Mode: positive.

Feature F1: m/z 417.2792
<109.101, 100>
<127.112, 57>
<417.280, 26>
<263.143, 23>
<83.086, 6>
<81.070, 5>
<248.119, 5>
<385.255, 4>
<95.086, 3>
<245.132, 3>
Tentative formulas, best first: C29H37O2+, score 0.84. If C29H37O2+: fragment formulas: 263.143 C19H19O+, 127.112 C8H15O+, 109.101 C8H13+, 83.086 C6H11+, 81.070 C6H9+. Retention time: 11.7 min.

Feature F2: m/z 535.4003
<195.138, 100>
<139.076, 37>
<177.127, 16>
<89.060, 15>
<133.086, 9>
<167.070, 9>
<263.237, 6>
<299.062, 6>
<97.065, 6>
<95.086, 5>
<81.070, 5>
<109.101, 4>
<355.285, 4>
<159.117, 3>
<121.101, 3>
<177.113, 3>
Best ion formula, uncertain: C32H55O6+. Retention time: 11.8 min.
Peak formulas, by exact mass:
81.070 = C6H9+
95.086 = C7H11+
97.065 = C6H9O+
109.101 = C8H13+
139.076 = C8H11O2+
167.070 = C9H11O3+
177.127 = C12H17O+
195.138 = C12H19O2+
263.237 = C18H31O+

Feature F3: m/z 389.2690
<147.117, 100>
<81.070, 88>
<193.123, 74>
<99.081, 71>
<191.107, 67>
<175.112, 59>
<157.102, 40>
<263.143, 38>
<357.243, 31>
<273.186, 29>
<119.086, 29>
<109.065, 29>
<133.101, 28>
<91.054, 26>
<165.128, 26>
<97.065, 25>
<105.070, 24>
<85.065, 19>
C24H37O4+; most likely C24H36O4 as [M+H]+. No structure assigned. This scan alone may not settle the call. Retention time: 11.3 min.
Peak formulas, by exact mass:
81.070 = C6H9+
85.065 = C5H9O+
91.054 = C7H7+
97.065 = C6H9O+
99.081 = C6H11O+
105.070 = C8H9+
109.065 = C7H9O+
119.086 = C9H11+
133.101 = C10H13+
147.117 = C11H15+
157.102 = C12H13+
165.128 = C11H17O+
175.112 = C12H15O+
191.107 = C12H15O2+
193.123 = C12H17O2+
273.186 = C18H25O2+
357.243 = C23H33O3+

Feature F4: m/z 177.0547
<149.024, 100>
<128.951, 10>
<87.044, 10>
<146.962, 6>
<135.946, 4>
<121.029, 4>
[M+H-H2O]+ of C10H10O4; best candidate, uncertain: Monoethyl phthalate, CCOC(=O)c1ccccc1C(=O)O. Retention time: 13.5 min.
Peak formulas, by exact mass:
149.024 = C8H5O3+
Ranked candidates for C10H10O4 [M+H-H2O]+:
56% Monoethyl phthalate, CCOC(=O)c1ccccc1C(=O)O
44% other

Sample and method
Source given for the study: environmental samples
Acquired on: Q Exactive
Study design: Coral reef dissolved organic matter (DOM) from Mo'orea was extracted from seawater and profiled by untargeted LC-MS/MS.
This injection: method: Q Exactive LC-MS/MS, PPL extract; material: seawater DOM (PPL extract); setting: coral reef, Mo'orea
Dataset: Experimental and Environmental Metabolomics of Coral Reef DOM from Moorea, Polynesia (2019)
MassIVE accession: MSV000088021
